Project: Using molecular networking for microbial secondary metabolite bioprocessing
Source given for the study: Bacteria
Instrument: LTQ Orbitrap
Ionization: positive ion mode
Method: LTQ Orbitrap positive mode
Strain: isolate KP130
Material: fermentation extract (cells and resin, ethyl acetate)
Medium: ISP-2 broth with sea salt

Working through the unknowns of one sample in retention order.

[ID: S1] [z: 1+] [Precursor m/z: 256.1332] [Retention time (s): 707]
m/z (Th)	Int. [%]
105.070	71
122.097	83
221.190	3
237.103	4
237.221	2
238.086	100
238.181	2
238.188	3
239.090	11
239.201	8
Low-mass fragments fit 122.097 C8H12N+, 105.070 C8H9+.

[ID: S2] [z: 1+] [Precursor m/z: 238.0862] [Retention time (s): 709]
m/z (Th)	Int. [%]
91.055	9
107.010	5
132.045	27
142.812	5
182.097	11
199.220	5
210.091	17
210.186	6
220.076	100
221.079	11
Low-mass fragments fit 91.055 C7H7+.

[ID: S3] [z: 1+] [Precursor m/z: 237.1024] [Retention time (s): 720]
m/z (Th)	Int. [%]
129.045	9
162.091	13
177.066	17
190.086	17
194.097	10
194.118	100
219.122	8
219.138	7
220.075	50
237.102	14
Low-mass fragments fit 129.045 C8H5N2+.

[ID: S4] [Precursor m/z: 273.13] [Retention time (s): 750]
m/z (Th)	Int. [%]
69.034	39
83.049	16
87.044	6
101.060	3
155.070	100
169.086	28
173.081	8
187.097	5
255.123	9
Low-mass fragments fit 87.044 C4H7O2+, 83.049 C5H7O+, 69.034 C4H5O+.

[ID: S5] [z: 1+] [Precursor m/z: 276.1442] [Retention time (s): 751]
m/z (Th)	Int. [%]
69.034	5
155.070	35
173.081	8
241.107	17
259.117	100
Low-mass fragments fit 173.081 C8H13O4+, 155.070 C8H11O3+, 69.034 C4H5O+.

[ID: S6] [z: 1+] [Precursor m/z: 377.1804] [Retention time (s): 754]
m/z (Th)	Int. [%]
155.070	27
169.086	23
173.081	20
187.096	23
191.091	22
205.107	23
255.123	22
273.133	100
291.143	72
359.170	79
Low-mass fragments fit 173.081 C8H13O4+, 169.086 C9H13O3+, 155.070 C8H11O3+.

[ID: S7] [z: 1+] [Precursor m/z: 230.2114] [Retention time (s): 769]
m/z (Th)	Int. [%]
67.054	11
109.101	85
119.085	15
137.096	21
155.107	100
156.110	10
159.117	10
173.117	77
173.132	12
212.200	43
Unknown.

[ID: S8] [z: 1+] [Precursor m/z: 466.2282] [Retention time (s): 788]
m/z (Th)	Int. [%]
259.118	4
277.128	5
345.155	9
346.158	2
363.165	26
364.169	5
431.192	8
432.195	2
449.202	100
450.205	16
No annotation.

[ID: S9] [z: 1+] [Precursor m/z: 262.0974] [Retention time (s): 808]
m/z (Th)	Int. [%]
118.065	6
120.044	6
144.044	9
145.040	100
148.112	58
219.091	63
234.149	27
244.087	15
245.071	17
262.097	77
Low-mass fragments fit 148.112 C10H14N+, 118.065 C8H8N+.

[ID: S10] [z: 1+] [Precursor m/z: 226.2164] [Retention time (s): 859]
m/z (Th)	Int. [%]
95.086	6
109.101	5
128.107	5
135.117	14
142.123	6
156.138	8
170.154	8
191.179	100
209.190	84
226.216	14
Low-mass fragments fit 170.154 C10H20NO+, 156.138 C9H18NO+, 142.123 C8H16NO+, 128.107 C7H14NO+, 95.086 C7H11+.

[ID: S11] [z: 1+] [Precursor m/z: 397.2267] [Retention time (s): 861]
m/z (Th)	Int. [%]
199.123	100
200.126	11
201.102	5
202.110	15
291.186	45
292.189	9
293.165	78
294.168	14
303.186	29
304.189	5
No annotation.

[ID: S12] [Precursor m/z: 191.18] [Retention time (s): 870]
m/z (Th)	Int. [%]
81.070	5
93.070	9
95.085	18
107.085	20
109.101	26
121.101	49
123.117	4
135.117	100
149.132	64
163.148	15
Low-mass fragments fit 163.148 C12H19+, 149.132 C11H17+, 135.117 C10H15+, 121.101 C9H13+, 109.101 C8H13+, 107.085 C8H11+, 95.085 C7H11+, 93.070 C7H9+.

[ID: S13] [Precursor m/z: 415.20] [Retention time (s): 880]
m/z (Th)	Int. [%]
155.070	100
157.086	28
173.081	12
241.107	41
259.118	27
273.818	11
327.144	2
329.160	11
Low-mass fragments fit 173.081 C8H13O4+, 157.086 C8H13O3+, 155.070 C8H11O3+.

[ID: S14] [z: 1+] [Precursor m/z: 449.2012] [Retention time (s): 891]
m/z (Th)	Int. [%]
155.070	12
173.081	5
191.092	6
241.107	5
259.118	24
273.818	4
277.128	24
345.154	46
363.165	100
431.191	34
Low-mass fragments fit 155.070 C8H11O3+.

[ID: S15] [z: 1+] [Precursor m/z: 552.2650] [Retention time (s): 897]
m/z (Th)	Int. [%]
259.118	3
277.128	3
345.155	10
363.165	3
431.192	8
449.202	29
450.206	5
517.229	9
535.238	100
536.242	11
Not annotated.
